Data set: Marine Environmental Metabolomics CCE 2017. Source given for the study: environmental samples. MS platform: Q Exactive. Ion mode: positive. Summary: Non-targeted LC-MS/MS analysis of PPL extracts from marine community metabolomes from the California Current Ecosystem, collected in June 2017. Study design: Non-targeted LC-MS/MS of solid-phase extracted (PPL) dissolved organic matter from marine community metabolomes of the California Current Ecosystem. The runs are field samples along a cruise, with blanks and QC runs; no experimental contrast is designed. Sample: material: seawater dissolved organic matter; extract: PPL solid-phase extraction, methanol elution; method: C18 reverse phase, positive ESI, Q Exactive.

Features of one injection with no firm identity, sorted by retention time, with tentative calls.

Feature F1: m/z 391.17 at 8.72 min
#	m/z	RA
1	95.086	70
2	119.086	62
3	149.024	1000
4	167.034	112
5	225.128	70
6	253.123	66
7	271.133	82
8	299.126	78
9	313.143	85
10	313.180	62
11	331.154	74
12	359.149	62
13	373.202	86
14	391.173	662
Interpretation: Low-mass fragments fit 119.086 C9H11+, 95.086 C7H11+.

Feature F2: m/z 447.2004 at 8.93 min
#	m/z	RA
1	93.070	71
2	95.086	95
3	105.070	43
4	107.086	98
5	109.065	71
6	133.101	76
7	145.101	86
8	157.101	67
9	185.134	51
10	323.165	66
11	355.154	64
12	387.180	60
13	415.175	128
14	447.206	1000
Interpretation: Low-mass fragments fit 133.101 C10H13+, 109.065 C7H9O+, 107.086 C8H11+, 105.070 C8H9+, 95.086 C7H11+, 93.070 C7H9+.

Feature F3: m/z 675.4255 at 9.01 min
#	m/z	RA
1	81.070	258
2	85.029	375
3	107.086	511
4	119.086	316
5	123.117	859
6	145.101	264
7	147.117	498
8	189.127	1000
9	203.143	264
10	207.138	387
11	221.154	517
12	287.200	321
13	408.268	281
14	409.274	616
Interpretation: Low-mass fragments fit 147.117 C11H15+, 123.117 C9H15+, 119.086 C9H11+, 107.086 C8H11+, 85.029 C4H5O2+, 81.070 C6H9+.

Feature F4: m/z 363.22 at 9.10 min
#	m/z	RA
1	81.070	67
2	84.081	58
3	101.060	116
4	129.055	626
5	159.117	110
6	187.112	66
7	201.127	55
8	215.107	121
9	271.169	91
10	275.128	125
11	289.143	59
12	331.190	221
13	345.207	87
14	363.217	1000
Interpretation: Low-mass fragments fit 159.117 C12H15+, 129.055 C6H9O3+, 101.060 C5H9O2+, 84.081 C5H10N+, 81.070 C6H9+.

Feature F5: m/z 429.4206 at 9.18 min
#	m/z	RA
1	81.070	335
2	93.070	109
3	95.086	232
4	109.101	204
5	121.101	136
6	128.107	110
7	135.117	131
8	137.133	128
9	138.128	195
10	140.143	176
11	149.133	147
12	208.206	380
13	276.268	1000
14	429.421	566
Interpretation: Low-mass fragments fit 149.133 C11H17+, 140.143 C9H18N+, 138.128 C9H16N+, 137.133 C10H17+, 135.117 C10H15+, 128.107 C7H14NO+, 121.101 C9H13+, 109.101 C8H13+, 95.086 C7H11+, 93.070 C7H9+, 81.070 C6H9+.

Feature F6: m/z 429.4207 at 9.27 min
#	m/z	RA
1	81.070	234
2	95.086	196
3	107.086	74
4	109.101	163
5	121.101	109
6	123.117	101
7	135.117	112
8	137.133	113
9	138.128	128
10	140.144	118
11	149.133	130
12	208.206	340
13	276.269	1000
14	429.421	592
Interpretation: Low-mass fragments fit 149.133 C11H17+, 140.144 C9H18N+, 138.128 C9H16N+, 137.133 C10H17+, 135.117 C10H15+, 123.117 C9H15+, 121.101 C9H13+, 109.101 C8H13+, 107.086 C8H11+, 95.086 C7H11+, 81.070 C6H9+.

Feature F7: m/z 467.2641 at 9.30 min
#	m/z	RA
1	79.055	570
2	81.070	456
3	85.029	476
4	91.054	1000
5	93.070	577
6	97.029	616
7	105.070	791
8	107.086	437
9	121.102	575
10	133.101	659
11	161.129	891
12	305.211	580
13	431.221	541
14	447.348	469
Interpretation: Low-mass fragments fit 161.129 C7H17N2O2+, 133.101 C10H13+, 121.102 C9H13+, 107.086 C8H11+, 105.070 C8H9+, 97.029 C5H5O2+, 93.070 C7H9+, 91.054 C7H7+, 85.029 C4H5O2+, 81.070 C6H9+, 79.055 C6H7+. Often a marker: 91.054 (benzyl or tropylium); isomers are possible.

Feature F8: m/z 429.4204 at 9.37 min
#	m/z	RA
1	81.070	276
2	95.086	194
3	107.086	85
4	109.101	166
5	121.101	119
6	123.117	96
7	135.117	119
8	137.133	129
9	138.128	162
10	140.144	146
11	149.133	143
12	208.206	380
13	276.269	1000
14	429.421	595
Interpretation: Low-mass fragments fit 149.133 C11H17+, 140.144 C9H18N+, 138.128 C9H16N+, 137.133 C10H17+, 135.117 C10H15+, 123.117 C9H15+, 121.101 C9H13+, 109.101 C8H13+, 107.086 C8H11+, 95.086 C7H11+, 81.070 C6H9+.

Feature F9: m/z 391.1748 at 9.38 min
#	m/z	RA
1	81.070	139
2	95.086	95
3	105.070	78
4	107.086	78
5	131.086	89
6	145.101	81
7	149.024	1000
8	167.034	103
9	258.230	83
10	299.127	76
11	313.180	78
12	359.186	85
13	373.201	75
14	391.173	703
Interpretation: Low-mass fragments fit 131.086 C10H11+, 107.086 C8H11+, 105.070 C8H9+, 95.086 C7H11+, 81.070 C6H9+.

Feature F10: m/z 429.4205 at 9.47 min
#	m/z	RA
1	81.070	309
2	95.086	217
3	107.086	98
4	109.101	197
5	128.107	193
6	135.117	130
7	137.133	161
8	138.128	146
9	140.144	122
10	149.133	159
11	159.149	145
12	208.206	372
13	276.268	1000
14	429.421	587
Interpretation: Low-mass fragments fit 159.149 C8H19N2O+, 149.133 C11H17+, 140.144 C9H18N+, 138.128 C9H16N+, 137.133 C10H17+, 135.117 C10H15+, 128.107 C7H14NO+, 109.101 C8H13+, 107.086 C8H11+, 95.086 C7H11+, 81.070 C6H9+.

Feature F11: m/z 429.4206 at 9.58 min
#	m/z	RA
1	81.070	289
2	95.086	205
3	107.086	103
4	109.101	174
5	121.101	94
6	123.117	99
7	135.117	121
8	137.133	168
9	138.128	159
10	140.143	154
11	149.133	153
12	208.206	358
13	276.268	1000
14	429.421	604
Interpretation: Low-mass fragments fit 149.133 C11H17+, 140.143 C9H18N+, 138.128 C9H16N+, 137.133 C10H17+, 135.117 C10H15+, 123.117 C9H15+, 121.101 C9H13+, 109.101 C8H13+, 107.086 C8H11+, 95.086 C7H11+, 81.070 C6H9+.

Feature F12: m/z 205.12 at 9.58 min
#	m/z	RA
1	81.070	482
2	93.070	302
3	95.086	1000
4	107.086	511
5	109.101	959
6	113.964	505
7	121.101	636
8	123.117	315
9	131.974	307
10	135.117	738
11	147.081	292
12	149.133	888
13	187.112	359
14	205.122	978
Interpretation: Low-mass fragments fit 149.133 C11H17+, 135.117 C10H15+, 123.117 C9H15+, 121.101 C9H13+, 109.101 C8H13+, 107.086 C8H11+, 95.086 C7H11+, 93.070 C7H9+, 81.070 C6H9+.

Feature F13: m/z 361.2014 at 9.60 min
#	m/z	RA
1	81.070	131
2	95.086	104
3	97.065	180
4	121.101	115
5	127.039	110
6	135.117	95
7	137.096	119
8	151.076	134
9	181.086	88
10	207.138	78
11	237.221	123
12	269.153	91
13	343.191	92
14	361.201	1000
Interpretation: Low-mass fragments fit 151.076 C9H11O2+, 137.096 C9H13O+, 135.117 C10H15+, 127.039 C6H7O3+, 121.101 C9H13+, 97.065 C6H9O+, 95.086 C7H11+, 81.070 C6H9+.

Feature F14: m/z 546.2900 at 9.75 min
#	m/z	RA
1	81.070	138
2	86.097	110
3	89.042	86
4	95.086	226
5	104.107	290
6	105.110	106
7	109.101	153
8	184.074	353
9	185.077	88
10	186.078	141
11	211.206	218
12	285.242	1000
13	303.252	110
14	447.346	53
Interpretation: Low-mass fragments fit 109.101 C8H13+, 104.107 C5H14NO+, 95.086 C7H11+, 86.097 C5H12N+, 81.070 C6H9+. Often a marker: 104.107 (choline); isomers are possible.

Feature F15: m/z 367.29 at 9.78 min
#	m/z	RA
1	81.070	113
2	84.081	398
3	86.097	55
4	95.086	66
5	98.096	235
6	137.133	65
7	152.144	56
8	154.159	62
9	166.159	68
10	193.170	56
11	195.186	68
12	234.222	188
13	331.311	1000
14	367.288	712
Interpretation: Low-mass fragments fit 166.159 C11H20N+, 154.159 C10H20N+, 152.144 C10H18N+, 137.133 C10H17+, 98.096 C6H12N+, 95.086 C7H11+, 86.097 C5H12N+, 84.081 C5H10N+, 81.070 C6H9+. Often a marker: 84.081 (lysine or pipecolate immonium); isomers are possible.

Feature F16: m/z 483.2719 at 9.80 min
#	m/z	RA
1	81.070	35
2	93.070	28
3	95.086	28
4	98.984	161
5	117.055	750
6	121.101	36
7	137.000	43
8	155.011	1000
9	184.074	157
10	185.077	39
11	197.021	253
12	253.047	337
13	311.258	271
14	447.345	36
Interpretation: Low-mass fragments fit 117.055 C5H9O3+.

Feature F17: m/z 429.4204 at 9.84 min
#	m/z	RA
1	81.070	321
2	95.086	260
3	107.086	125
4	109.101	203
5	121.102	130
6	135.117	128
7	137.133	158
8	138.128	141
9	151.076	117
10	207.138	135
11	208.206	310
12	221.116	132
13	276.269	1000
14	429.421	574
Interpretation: Low-mass fragments fit 151.076 C9H11O2+, 138.128 C9H16N+, 137.133 C10H17+, 135.117 C10H15+, 121.102 C9H13+, 109.101 C8H13+, 107.086 C8H11+, 95.086 C7H11+, 81.070 C6H9+.

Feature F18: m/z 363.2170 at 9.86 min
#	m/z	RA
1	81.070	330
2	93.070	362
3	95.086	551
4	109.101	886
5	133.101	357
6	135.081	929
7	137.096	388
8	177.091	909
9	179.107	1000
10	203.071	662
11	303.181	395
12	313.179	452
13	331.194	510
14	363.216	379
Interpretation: Low-mass fragments fit 137.096 C9H13O+, 135.081 C9H11O+, 133.101 C10H13+, 109.101 C8H13+, 95.086 C7H11+, 93.070 C7H9+, 81.070 C6H9+.

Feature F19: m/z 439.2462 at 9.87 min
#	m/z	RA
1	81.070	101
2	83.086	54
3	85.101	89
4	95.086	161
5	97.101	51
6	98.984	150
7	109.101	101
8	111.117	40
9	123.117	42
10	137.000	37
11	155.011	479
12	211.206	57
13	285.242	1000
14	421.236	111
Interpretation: Low-mass fragments fit 109.101 C8H13+, 97.101 C7H13+, 95.086 C7H11+, 85.101 C6H13+, 83.086 C6H11+, 81.070 C6H9+.

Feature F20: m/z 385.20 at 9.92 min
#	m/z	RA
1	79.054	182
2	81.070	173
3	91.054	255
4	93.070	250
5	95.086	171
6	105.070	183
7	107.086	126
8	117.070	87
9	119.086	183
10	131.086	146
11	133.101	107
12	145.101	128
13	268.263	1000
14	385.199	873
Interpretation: Low-mass fragments fit 133.101 C10H13+, 131.086 C10H11+, 119.086 C9H11+, 117.070 C9H9+, 107.086 C8H11+, 105.070 C8H9+, 95.086 C7H11+, 93.070 C7H9+, 91.054 C7H7+, 81.070 C6H9+, 79.054 C6H7+. Often a marker: 91.054 (benzyl or tropylium); isomers are possible.

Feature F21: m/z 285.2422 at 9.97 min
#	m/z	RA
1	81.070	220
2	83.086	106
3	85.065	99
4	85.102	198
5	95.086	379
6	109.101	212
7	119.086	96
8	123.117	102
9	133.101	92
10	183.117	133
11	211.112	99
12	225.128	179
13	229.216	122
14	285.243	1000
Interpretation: Low-mass fragments fit 123.117 C9H15+, 109.101 C8H13+, 95.086 C7H11+, 85.102 C6H13+, 85.065 C5H9O+, 83.086 C6H11+, 81.070 C6H9+.

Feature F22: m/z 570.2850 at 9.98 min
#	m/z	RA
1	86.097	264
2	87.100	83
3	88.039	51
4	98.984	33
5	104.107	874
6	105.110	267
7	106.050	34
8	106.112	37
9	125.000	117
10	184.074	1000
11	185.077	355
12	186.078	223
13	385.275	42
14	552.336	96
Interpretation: Low-mass fragments fit 104.107 C5H14NO+, 88.039 C3H6NO2+, 86.097 C5H12N+. Often a marker: 104.107 (choline); isomers are possible.

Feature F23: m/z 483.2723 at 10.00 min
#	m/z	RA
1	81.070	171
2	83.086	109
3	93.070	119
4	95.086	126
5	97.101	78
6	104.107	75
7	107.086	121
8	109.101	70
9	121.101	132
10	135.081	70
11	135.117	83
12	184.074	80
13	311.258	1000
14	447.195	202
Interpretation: Low-mass fragments fit 135.117 C10H15+, 135.081 C9H11O+, 121.101 C9H13+, 109.101 C8H13+, 107.086 C8H11+, 104.107 C5H14NO+, 97.101 C7H13+, 95.086 C7H11+, 93.070 C7H9+, 83.086 C6H11+, 81.070 C6H9+.

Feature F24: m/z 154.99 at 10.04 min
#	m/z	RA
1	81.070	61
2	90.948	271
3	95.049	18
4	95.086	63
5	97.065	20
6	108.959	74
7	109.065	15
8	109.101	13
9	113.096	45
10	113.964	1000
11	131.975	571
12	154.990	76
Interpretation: Probably not a sample metabolite as such: iron adduct ion, FeC4H7N2O+.

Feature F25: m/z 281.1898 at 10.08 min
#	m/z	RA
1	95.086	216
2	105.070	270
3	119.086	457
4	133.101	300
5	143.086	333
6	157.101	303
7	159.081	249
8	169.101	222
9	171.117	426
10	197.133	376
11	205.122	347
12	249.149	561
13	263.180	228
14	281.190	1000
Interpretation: Low-mass fragments fit 171.117 C13H15+, 169.101 C13H13+, 143.086 C11H11+, 133.101 C10H13+, 119.086 C9H11+, 105.070 C8H9+, 95.086 C7H11+.

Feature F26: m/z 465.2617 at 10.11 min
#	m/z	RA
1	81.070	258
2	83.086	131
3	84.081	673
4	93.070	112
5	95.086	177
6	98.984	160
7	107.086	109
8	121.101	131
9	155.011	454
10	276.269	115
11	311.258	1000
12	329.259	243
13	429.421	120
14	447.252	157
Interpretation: Low-mass fragments fit 121.101 C9H13+, 107.086 C8H11+, 95.086 C7H11+, 93.070 C7H9+, 84.081 C5H10N+, 83.086 C6H11+, 81.070 C6H9+. Often a marker: 84.081 (lysine or pipecolate immonium); isomers are possible.

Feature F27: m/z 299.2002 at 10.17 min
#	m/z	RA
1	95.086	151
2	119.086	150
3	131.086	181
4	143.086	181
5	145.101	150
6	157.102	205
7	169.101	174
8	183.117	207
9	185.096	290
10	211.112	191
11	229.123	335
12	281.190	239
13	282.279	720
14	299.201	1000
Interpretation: Low-mass fragments fit 169.101 C13H13+, 143.086 C11H11+, 131.086 C10H11+, 119.086 C9H11+, 95.086 C7H11+.

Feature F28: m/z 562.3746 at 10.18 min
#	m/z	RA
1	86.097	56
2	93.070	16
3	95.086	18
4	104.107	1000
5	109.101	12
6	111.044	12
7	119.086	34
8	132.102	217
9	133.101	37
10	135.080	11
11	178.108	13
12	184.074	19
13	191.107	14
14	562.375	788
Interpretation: Low-mass fragments fit 132.102 C6H14NO2+, 104.107 C5H14NO+, 86.097 C5H12N+. Often a marker: 104.107 (choline); isomers are possible.

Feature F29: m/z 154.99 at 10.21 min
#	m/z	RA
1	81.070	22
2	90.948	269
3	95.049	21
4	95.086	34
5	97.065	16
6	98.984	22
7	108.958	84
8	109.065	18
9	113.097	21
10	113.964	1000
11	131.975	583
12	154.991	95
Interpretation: Probably not a sample metabolite as such: iron adduct ion, FeC4H7N2O+.
